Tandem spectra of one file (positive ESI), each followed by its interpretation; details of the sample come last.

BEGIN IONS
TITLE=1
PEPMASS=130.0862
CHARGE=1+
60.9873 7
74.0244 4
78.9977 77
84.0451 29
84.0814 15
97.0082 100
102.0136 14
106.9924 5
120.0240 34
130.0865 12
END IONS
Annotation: Ion formula probably C6H12NO2+. Some main peaks are unassigned, so the spectrum may be mixed. tR 1.1 min.

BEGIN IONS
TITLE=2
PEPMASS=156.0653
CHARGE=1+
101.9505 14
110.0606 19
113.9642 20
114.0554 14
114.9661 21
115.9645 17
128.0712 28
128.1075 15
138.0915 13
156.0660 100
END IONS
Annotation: Ion formula C7H10NO3+; adduct and structure open. tR 1.0 min.

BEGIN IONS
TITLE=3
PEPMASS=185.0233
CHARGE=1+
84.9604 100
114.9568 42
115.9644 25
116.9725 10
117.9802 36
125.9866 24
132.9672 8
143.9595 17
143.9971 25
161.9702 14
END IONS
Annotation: Likely inorganic or metal-containing ion. tR 0.8 min.

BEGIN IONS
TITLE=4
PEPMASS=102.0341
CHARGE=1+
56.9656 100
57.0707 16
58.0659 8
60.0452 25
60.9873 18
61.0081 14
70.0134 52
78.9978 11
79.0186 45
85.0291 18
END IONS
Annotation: Formula: undetermined. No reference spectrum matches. tR 0.8 min.

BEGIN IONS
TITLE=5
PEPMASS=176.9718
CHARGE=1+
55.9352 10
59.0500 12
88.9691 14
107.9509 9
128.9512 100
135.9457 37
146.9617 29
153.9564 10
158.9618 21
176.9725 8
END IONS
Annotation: Likely inorganic or metal-containing ion. tR 1.1 min.

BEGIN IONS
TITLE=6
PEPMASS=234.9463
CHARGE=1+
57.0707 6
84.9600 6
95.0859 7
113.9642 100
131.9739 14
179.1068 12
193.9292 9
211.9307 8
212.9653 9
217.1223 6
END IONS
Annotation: Formula: undetermined. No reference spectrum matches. tR 0.8 min.

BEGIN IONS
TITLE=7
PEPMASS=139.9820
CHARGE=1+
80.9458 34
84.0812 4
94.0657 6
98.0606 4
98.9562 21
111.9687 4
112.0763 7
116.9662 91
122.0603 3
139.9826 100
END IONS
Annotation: Likely inorganic or metal-containing ion. tR 0.9 min.

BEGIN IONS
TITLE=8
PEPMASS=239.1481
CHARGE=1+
57.0706 7 C4H9+
81.0703 7 C6H9+
84.9605 7
89.0604 100 C4H9O2+
95.0861 10 C7H11+
109.1024 6 C8H13+
133.0654 9
133.0861 27 C6H13O3+
155.9747 11
194.9659 8
END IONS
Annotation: Ion formula probably C10H23O6+. A better scan would help confirm this. tR 0.9 min.
Ranked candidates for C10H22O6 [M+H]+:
  pentaethylene glycol, OCCOCCOCCOCCOCCO 27%
  other 73%

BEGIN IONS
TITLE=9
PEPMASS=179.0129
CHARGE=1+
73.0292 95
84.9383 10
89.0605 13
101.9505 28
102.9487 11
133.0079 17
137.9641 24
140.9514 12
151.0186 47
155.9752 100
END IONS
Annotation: Mass differences fit CO to 151.0186, CH2O2 to 133.0079. Low-mass fragments fit 73.0292 C3H5O2+. Formula: undetermined. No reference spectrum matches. tR 0.8 min.

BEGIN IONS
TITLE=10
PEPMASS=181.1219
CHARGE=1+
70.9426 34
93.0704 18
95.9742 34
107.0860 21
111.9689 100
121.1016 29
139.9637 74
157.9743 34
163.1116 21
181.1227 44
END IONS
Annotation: Mass differences fit H2O to 163.1116, C2H4O2 to 121.1016. Low-mass fragments fit 121.1016 C9H13+, 107.0860 C8H11+, 93.0704 C7H9+. Formula: undetermined. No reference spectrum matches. tR 1.0 min.

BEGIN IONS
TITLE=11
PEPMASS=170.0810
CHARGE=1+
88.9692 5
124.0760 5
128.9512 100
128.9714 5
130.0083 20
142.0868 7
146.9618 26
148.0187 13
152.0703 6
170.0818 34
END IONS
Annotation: Ion formula probably C8H12NO3+. Some main peaks are unassigned, so the spectrum may be mixed. tR 1.0 min.

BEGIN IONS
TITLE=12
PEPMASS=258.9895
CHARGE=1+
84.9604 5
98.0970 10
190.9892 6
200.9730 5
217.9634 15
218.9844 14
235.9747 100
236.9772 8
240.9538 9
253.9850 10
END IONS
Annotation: Likely inorganic or metal-containing ion. tR 1.1 min.

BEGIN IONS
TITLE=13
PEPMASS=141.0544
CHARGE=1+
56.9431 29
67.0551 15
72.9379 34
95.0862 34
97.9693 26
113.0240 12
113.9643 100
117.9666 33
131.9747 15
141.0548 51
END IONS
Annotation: Ion formula C7H9O3+; adduct and structure open. A better scan would help confirm this. Some main peaks are unassigned, so the spectrum may be mixed. tR 0.8 min.

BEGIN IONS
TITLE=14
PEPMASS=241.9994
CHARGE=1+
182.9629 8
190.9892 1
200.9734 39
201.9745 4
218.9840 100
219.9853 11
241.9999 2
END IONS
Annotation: Likely inorganic or metal-containing ion. tR 1.1 min.

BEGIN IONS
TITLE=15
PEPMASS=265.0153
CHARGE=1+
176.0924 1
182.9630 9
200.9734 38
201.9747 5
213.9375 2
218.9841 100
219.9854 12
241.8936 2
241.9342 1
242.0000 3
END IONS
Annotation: Likely inorganic or metal-containing ion. tR 1.1 min.

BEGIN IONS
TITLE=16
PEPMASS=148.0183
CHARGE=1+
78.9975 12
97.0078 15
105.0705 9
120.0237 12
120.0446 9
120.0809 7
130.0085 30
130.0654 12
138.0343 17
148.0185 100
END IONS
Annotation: Mass differences fit H2O to 130.0085, CO to 120.0237. Formula: undetermined. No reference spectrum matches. tR 1.1 min.

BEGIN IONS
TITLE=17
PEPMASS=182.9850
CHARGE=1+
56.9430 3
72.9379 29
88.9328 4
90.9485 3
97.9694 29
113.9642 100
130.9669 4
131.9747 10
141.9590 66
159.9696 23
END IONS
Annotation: Likely inorganic or metal-containing ion. tR 1.0 min.

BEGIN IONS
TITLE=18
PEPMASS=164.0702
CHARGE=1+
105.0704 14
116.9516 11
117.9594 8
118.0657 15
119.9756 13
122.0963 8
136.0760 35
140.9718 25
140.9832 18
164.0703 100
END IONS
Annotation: Ion formula probably C9H10NO2+. tR 0.7 min.

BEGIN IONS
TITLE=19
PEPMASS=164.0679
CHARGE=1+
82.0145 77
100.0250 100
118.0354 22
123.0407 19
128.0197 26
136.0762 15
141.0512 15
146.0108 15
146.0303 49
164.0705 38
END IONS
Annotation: Formula: undetermined. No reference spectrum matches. tR 1.1 min.

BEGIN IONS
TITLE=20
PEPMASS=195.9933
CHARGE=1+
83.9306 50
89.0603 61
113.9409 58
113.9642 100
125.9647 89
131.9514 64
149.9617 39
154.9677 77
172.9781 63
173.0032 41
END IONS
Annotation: Likely inorganic or metal-containing ion. tR 0.8 min.

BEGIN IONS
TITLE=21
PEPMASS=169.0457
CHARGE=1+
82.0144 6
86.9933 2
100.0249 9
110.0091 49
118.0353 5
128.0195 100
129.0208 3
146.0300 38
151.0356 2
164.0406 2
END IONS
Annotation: Likely magnesium adduct ion: MgC5H9N2O3+. tR 1.1 min.

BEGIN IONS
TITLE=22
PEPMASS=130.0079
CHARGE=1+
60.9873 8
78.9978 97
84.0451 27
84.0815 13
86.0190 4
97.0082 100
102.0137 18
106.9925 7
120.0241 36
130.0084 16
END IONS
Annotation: Likely aluminium adduct ion: AlC3H5NO3+. tR 1.0 min.

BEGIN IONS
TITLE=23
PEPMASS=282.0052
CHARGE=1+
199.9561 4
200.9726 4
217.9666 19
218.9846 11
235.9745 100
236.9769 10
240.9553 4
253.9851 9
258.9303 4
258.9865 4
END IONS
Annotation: Likely inorganic or metal-containing ion. tR 1.1 min.

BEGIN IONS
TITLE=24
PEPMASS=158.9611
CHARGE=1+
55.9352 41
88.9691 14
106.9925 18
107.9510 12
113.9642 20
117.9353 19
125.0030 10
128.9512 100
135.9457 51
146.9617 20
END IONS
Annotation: Likely inorganic or metal-containing ion. tR 0.9 min.

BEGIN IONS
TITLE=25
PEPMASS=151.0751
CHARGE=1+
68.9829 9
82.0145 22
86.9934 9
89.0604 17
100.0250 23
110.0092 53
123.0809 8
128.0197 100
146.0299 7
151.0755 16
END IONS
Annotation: Ion C9H11O2+, likely [M+H]+ of C9H10O2; structure open. Some main peaks are unassigned, so the spectrum may be mixed. tR 1.1 min.

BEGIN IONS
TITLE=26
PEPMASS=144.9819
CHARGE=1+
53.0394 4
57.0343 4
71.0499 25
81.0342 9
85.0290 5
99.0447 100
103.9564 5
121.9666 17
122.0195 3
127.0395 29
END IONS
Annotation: Formula: undetermined. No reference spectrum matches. tR 0.7 min.

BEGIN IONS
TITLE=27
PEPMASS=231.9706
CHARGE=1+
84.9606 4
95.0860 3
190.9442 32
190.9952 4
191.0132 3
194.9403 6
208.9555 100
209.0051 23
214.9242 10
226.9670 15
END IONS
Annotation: Likely inorganic or metal-containing ion. tR 1.0 min.

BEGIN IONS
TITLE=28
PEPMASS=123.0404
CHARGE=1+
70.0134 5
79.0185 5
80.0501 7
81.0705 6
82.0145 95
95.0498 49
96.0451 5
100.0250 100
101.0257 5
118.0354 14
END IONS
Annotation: Likely magnesium adduct ion: MgC4H7N2O+. tR 1.1 min.

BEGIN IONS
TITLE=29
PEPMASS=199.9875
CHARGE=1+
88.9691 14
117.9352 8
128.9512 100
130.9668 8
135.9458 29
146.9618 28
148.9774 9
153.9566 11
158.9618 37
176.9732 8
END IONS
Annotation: Likely inorganic or metal-containing ion. tR 0.9 min.

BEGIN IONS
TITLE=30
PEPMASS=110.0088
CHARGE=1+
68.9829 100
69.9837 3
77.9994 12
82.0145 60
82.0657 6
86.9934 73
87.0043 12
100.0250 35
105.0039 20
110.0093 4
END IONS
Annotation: Likely magnesium adduct ion: MgC3H4NO2+. tR 1.1 min.

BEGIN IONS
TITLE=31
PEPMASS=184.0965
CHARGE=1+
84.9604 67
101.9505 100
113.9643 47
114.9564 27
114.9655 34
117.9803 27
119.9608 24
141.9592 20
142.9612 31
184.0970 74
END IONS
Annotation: Ion formula probably C9H14NO3+. Some main peaks are unassigned, so the spectrum may be mixed. tR 0.8 min.

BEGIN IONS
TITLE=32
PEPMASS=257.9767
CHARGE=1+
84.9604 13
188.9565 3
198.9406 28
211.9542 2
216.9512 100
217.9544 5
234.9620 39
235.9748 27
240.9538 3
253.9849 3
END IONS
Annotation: Likely inorganic or metal-containing ion. tR 1.1 min.

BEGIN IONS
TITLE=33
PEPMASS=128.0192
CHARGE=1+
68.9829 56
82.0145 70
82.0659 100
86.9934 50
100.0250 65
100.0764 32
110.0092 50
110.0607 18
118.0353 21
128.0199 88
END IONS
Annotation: Mass differences fit H2O to 110.0092, CO to 100.0250, CH2O2 to 82.0145. Formula: undetermined. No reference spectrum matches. tR 1.1 min.

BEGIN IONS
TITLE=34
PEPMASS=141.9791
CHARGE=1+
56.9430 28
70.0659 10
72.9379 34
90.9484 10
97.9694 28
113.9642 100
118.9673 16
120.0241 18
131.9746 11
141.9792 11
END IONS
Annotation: Formula: undetermined. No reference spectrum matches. tR 0.6 min.

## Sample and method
Source given for the study: cereal vinegar sediment (food)
Mass spectrometer: Q Exactive HF-X
Extract: 80% methanol
Method: positive mode, HSS T3, Q Exactive HF-X
Material: cereal vinegar sediment
Project: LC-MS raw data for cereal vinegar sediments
